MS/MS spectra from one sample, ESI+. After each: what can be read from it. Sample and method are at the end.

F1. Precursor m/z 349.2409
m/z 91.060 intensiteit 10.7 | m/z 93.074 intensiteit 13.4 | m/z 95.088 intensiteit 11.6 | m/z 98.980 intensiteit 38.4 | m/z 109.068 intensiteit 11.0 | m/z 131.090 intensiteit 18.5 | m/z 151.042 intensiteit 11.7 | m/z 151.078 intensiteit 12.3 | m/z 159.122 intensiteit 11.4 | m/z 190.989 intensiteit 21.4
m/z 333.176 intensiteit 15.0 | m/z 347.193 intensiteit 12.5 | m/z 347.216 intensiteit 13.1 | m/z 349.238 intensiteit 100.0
Tentative composition C21H33O4+. This scan alone may not settle the call. Much of the strong signal is not assigned to this ion. It comes off at 397 s.

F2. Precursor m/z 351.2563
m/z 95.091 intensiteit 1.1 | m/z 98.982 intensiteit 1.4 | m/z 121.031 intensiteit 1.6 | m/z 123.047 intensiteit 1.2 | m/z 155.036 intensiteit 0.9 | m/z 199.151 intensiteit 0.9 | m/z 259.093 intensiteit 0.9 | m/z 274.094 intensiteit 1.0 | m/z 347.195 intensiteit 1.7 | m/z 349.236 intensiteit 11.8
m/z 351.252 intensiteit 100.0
Tentative formulas, best first: C21H35O4+, score 0.18. It comes off at 398 s.

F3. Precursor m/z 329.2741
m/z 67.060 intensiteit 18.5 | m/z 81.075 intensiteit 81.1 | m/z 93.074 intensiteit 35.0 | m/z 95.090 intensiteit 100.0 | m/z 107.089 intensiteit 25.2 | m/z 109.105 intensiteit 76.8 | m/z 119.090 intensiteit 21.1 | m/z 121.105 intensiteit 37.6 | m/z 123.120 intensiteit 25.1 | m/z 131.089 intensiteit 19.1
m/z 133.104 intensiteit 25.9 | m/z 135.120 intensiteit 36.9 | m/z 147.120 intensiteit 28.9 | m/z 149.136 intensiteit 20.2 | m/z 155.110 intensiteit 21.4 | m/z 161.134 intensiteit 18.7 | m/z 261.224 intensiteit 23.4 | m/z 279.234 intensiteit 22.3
No confident match or formula. It comes off at 400 s.

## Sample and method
Source: Mus musculus
Mass spectrometer: impact
Study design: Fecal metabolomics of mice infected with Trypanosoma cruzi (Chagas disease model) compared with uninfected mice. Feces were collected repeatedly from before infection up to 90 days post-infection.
Extract: 50% methanol
Material: feces
Infection phase: post
Treatment: uninfected control
Method: LC-MS C18 positive ESI, maXis Impact
Latitude and longitude as deposited: 32.84 N, 117.26 W
Time: day 10 post-infection
Health: healthy
Repository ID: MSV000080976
